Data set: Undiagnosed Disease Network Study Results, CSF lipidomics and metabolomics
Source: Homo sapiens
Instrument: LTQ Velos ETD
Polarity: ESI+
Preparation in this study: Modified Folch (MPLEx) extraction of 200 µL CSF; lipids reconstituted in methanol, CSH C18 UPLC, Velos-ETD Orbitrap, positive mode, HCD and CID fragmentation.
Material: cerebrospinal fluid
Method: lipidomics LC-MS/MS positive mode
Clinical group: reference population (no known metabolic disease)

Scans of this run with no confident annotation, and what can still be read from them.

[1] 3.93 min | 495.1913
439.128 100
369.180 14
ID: Neutral losses: C4H8 to 439.128. Formula candidates: C22H31N4O7S+ 0.21.

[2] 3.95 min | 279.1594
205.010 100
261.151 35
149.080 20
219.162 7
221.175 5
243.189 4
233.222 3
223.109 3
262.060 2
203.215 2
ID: Best ion formula, uncertain: C16H23O4+. Much of the strong signal is not assigned to this ion.

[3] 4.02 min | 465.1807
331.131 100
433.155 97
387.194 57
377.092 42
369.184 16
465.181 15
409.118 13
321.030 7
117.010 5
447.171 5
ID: Neutral losses: CH4O to 433.155, C4H8 to 409.118. Formula candidates: C20H35O8P2+ 0.84. Top candidate: [M+H]+ of C20H34O8P2. If C20H35O8P2+: assigned ions: 447.171 C20H33O7P2+, 433.155 C19H31O7P2+, 409.118 C16H27O8P2+, 377.092 C15H23O7P2+, 369.184 C19H30O5P+, 321.030 C11H15O7P2+.

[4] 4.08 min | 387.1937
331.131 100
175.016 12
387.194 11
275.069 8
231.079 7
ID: Neutral losses: C4H8 to 331.131. Formula candidates: C19H32O6P+ 0.62; C24H28NaO3+ 0.11. If C19H32O6P+: assigned ions: 331.131 C15H24O6P+, 275.069 C11H16O6P+, 231.079 C10H16O4P+, 175.016 C6H8O4P+.

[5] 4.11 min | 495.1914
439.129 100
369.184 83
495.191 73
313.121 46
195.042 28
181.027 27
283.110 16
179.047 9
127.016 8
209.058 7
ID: Neutral losses: C4H8 to 439.129. Formula candidates: C21H37O9P2+ 0.85. Top candidate: [M+H]+ of C21H36O9P2. If C21H37O9P2+: assigned ions: 439.129 C17H29O9P2+, 369.184 C19H30O5P+, 313.121 C15H22O5P+, 283.110 C14H20O4P+, 209.058 C7H14O5P+, 195.042 C6H12O5P+, 181.027 C5H10O5P+, 179.047 C6H12O4P+, 127.016 C2H8O4P+.

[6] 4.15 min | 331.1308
331.131 100 C15H24O6P+ precursor
175.016 64 C6H8O4P+ loss of C9H16O2
231.079 20 C10H16O4P+ loss of C5H8O2
275.069 19 C11H16O6P+ loss of C4H8
227.047 6 C10H12O4P+ loss of C5H12O2
101.060 5 C5H9O2+
181.026 2
ID: Best ion formula, uncertain: C15H24O6P+.
Possible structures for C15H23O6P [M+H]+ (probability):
  CCCCOP(=O)(OCC1(CO)COC1)Oc1ccccc1 (in silico) 0.15
  none of these 0.85

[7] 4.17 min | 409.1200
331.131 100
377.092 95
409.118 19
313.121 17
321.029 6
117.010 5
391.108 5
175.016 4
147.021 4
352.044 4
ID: Likely metal adduct ion.

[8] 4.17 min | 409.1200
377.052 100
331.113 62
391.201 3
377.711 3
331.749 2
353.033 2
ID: Likely metal adduct ion. This scan alone may not settle the call.
